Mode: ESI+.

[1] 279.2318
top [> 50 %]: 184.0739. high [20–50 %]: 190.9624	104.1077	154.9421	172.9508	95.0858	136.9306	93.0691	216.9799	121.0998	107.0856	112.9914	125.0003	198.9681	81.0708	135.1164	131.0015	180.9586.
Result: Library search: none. No confident formula. By mass alone: 135.1164 C10H15+, 107.0856 C8H11+, 95.0858 C7H11+. Eluted at 7.2 min.

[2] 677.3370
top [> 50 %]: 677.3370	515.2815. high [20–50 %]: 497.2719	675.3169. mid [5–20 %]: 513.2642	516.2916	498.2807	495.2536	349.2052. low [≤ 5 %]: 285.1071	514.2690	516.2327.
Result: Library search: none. No confident formula. Neutral losses: C6H10O5 to 515.2815, C6H12O6 to 497.2719. Eluted at 4.8 min.

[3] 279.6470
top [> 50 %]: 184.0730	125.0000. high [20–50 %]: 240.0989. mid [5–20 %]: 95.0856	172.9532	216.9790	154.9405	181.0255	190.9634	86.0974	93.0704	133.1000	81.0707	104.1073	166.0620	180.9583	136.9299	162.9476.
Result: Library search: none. No confident formula. Eluted at 6.7 min.

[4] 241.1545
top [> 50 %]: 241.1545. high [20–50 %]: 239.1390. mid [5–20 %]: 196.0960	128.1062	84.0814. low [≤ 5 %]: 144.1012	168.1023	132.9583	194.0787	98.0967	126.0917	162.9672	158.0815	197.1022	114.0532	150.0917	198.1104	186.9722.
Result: The ion is C12H21N2O3+. A better scan would help confirm this. Eluted at 0.4 min.

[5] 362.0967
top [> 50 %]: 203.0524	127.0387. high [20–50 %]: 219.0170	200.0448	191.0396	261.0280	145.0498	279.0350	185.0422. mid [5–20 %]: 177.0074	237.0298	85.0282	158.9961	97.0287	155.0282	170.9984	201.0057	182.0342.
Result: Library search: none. Formula candidates: C14H17N3NaO7+ (score 0.11, explains 84%). By mass alone: 127.0387 C6H7O3+, 97.0287 C5H5O2+, 85.0282 C4H5O2+. Eluted at 0.4 min.

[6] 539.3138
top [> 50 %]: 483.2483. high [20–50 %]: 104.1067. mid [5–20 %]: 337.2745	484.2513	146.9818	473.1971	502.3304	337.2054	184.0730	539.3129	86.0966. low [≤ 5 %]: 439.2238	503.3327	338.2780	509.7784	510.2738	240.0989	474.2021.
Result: Best ion formula, uncertain: C29H48O7P+. This ion alone may not settle the call. Eluted at 6.8 min.

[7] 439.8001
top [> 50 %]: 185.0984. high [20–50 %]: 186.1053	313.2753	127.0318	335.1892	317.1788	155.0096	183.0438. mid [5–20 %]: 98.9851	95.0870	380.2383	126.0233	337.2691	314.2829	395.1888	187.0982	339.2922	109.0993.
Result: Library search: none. No confident formula. Eluted at 7.9 min.

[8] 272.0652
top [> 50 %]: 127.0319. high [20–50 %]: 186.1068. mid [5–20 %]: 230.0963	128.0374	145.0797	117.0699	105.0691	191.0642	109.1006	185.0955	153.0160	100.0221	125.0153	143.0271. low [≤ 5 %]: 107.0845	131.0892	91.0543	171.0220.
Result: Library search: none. No confident formula. By mass alone: 117.0699 C9H9+. Eluted at 4.5 min.

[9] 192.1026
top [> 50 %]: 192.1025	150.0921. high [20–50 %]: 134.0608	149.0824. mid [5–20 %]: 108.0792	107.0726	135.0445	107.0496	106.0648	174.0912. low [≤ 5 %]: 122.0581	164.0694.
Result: The ion is C11H14NO2+. A better scan would help confirm this. Eluted at 2.8 min.

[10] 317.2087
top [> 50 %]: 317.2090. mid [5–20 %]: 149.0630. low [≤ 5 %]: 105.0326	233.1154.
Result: The ion is C18H30NaO3+. This ion alone may not settle the call. Eluted at 7.1 min.

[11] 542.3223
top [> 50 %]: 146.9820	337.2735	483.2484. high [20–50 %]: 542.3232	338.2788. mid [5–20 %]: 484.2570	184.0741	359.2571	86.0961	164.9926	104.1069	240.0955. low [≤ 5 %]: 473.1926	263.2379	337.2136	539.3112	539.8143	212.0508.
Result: Main product ions: 483.2484 C23H41NaO7P+, 337.2735 C21H37O3+, 146.9820 C2H5NaO4P+. Likely formula C26H50NO7P ([M+Na]+, ion C26H50NNaO7P+). Eluted at 6.7 min.

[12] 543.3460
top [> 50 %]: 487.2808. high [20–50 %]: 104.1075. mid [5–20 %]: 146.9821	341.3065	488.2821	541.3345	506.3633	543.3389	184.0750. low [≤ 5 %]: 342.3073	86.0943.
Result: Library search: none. No confident formula. Neutral losses: C4H8 to 487.2808. By mass alone: 104.1075 C5H14NO+. Commonly read as 104.1075 (choline), though other structures fit. Eluted at 7.7 min.

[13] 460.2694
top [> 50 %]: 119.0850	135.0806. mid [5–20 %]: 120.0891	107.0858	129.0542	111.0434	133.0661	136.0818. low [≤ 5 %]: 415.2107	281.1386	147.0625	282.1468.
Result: Best ion formula, uncertain: C26H38NO6+. A better scan would help confirm this. Eluted at 6.3 min.

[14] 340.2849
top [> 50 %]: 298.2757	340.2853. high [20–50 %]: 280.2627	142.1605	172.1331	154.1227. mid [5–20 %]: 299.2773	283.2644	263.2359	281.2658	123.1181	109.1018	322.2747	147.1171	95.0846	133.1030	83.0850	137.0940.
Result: The ion is C20H38NO3+. A better scan would help confirm this. Eluted at 7.9 min.

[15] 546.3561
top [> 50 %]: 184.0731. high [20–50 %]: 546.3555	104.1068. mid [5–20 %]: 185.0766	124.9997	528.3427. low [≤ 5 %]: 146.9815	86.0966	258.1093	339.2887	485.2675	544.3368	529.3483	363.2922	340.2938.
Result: Main product ions: 184.0731 C5H15NO4P+, 124.9997 C2H6O4P+, 104.1068 C5H14NO+. Likely the lipid LPC 20:3 (C28H52NO7P, [M+H]+). Eluted at 7.1 min.

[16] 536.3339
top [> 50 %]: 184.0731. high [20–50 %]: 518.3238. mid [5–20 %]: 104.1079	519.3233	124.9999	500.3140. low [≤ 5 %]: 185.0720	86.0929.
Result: Fragment formulas: 518.3238 C26H49NO7P+, 184.0731 C5H15NO4P+, 124.9999 C2H6O4P+. Likely formula C26H50NO8P ([M+H]+, ion C26H51NO8P+). Likely class: Glycerophospholipids. Eluted at 5.8 min.

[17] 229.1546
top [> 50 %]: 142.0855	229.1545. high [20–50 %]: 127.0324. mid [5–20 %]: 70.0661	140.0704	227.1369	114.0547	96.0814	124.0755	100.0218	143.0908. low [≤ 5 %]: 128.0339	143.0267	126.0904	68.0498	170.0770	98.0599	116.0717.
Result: Tentatively Tmap, CC(C(=O)N1CCCC1C(=O)[O-])[N+](C)(C)C (C11H21N2O3, [M]+). A better scan would help confirm this. Eluted at 0.4 min.
Chance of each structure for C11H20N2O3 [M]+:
- Tmap, CC(C(=O)N1CCCC1C(=O)[O-])[N+](C)(C)C (0.63)
- other (0.37)

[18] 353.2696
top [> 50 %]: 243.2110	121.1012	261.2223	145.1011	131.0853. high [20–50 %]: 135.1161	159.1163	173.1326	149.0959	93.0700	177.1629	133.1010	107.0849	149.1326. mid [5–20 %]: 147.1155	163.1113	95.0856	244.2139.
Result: Main product ions: 243.2110 C18H27+, 121.1012 C9H13+. Likely formula C21H36O4 ([M+H]+, ion C21H37O4+). Eluted at 7.8 min.

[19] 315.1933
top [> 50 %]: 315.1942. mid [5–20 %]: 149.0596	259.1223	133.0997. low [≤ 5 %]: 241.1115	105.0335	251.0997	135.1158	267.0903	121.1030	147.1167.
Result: Likely formula C18H28O3 ([M+Na]+, ion C18H28NaO3+). Likely class: Fatty Acyls. This ion alone may not settle the call. Eluted at 7.3 min.

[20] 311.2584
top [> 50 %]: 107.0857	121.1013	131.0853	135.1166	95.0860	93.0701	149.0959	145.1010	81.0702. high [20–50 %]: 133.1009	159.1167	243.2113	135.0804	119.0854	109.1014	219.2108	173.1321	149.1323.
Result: Peaks explained: 135.1166 C10H15+, 131.0853 C10H11+, 121.1013 C9H13+, 107.0857 C8H11+. Likely formula C19H34O3 ([M+H]+, ion C19H35O3+). Eluted at 8.1 min.

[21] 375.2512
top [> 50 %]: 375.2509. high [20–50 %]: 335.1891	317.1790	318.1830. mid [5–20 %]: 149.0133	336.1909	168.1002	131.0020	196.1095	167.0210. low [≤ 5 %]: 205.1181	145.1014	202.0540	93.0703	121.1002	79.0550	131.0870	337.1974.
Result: The ion is C21H36NaO4+. This ion alone may not settle the call. Eluted at 7.9 min.

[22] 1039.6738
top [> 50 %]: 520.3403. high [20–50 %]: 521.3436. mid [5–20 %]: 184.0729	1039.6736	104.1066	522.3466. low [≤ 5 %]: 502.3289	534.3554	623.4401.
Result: Fragments: 184.0729 C5H15NO4P+, 104.1066 C5H14NO+. Best ion formula, uncertain: C52H101N2O14P2+. Much of the strong signal is not assigned to this ion. Eluted at 6.8 min.

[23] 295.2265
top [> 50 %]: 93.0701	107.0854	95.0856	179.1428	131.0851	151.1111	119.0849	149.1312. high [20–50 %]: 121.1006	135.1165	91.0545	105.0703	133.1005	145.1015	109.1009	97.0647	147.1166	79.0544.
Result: Fragment formulas: 107.0854 C8H11+, 93.0701 C7H9+. Likely formula C18H30O3 ([M+H]+, ion C18H31O3+). Eluted at 7.2 min.

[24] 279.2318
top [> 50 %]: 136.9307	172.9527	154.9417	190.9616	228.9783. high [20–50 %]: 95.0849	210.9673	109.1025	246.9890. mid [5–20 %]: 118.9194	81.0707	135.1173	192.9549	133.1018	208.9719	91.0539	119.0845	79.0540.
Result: Best ion formula, uncertain: C18H31O2+. May be an in-source fragment. Much of the strong signal is not assigned to this ion. Eluted at 7.1 min.

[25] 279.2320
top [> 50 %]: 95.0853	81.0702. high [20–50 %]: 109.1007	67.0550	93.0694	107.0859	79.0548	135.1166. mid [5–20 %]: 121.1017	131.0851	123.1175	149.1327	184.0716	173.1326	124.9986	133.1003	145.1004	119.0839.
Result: Fragment formulas: 109.1007 C8H13+, 95.0853 C7H11+, 81.0702 C6H9+. Likely the lipid FA 18:3 (C18H30O2, [M+H]+). Eluted at 7.1 min.

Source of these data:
Source given for the study: food metagenome
Acquired on: maXis
Method: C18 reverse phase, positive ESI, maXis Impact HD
Extract: ethanol-water
Material: food
Title: GFOP - Food - Plate1-26;28
